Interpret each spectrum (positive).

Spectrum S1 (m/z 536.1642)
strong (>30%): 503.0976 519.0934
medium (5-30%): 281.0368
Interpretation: Likely siloxane background ion. This scan alone may not settle the call. RT = 18.1 min

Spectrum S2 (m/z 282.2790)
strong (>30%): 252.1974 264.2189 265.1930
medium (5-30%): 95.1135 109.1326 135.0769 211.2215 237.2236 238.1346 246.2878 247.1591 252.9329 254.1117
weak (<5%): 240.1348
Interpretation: Tentative composition C18H36NO+. This scan alone may not settle the call. Much of the strong signal is not assigned to this ion. RT = 18.2 min

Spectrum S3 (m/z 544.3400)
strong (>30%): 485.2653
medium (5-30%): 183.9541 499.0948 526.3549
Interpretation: Formula candidates: C28H51NO7P+ 0.11. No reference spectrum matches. RT = 18.6 min

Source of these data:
Species: Mus musculus
Mass spectrometer: LTQ Orbitrap Velos
Time: 4 days
Method: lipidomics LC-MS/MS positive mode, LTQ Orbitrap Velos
Material: lung
Title: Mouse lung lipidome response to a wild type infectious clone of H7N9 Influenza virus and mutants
